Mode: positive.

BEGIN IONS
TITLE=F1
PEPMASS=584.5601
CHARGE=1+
60.0443 100 C2H6NO+
57.0700 54 C4H9+
300.2879 49 C18H38NO2+
81.0702 24 C6H9+
312.3270 24 C20H42NO+
135.1156 24
255.2512 19
55.0533 19 C4H7+
272.2633 18
284.2989 17
END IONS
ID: A weak lead: Cer 36:0;O3, C36H73NO4, [M+H]+. Estimated probability 0.57. Retention 12.2 min.

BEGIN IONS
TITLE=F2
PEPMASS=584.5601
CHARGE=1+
567.5515 100
566.5486 75 C36H72NO3+ (loss of H2O)
584.5589 74 C36H74NO4+ (precursor)
272.2581 27 C16H34NO2+
550.5339 19
548.5411 19 C36H70NO2+ (loss of 2 H2O)
340.3106 19
356.3164 15 C21H42NO3+
85.0998 14
59.0495 13 C3H7O+
END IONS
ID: C36H74NO4+; most likely C36H73NO4 as [M+H]+. No structure assigned. Estimated probability 0.81. Retention 12.3 min.

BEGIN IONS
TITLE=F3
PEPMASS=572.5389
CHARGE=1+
81.0690 100 C6H9+
67.0546 96 C5H7+
60.0443 69 C2H6NO+
57.0701 64 C4H9+
117.0691 63 C9H9+
105.0687 57
131.0840 38
145.1001 30
93.0701 24 C7H9+
79.0532 22 C6H7+
END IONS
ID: Best ion formula, uncertain: C38H70NO2+. This scan alone may not settle the call. Estimated probability 0.76. Retention 12.2 min.

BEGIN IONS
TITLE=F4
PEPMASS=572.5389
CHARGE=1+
95.0847 100 C7H11+
81.0694 88 C6H9+
145.1011 48 C11H13+
60.0446 41
298.3082 37
257.2259 36 C19H29+
57.0704 34 C4H9+
231.2118 33 C17H27+
274.2518 32 C19H32N+
159.1161 31 C12H15+
END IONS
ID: Best ion formula, uncertain: C38H70NO2+. This scan alone may not settle the call. Estimated probability 0.71. Retention 12.3 min.

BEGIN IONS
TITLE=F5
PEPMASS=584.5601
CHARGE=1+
60.0447 100 C2H6NO+
71.0835 16
56.0508 14
61.0468 10
117.0670 10
57.0681 9
102.0878 7
362.3425 7
144.0912 5
236.2319 5
END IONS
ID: C36H74NO4+; most likely C36H73NO4 as [M+H]+. No structure assigned. Estimated probability 0.74. Retention 12.3 min.

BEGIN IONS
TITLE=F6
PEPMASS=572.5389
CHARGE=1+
81.0693 100 C6H9+
105.0701 83 C8H9+
67.0542 79 C5H7+
60.0435 65 C2H6NO+
79.0537 61 C6H7+
57.0704 57 C4H9+
145.1009 55 C11H13+
95.0848 53 C7H11+
119.0852 43 C9H11+
93.0692 42 C7H9+
END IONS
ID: Best ion formula, uncertain: C38H70NO2+. This scan alone may not settle the call. Estimated probability 0.72. Retention 12.2 min.

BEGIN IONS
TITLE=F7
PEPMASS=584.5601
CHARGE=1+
60.0446 100
83.0865 46
67.0558 33
119.0839 33
57.0690 29 C4H9+
236.2370 24 C16H30N+
117.1113 24
81.0698 23 C6H9+
135.1162 22 C10H15+
80.0600 21
END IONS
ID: Best ion formula, uncertain: C36H74NO4+. Estimated probability 0.61. Retention 12.2 min.

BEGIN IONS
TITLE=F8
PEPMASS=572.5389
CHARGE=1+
67.0549 100 C5H7+
81.0689 70 C6H9+
298.3112 60 C19H40NO+
105.0700 60 C8H9+
60.0438 59 C2H6NO+
131.0840 58
159.1166 55 C12H15+
274.2527 48 C19H32N+
149.1310 47
299.3106 46
END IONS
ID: Best ion formula, uncertain: C38H70NO2+. Estimated probability 0.54. Retention 12.2 min.

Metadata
Species: Tunicata
MS platform: 6545 Q-TOF LC/MS
Preparation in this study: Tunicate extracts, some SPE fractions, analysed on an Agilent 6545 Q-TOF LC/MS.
Sample: method: Agilent 6545 Q-TOF LC/MS; material: tunicate
Project: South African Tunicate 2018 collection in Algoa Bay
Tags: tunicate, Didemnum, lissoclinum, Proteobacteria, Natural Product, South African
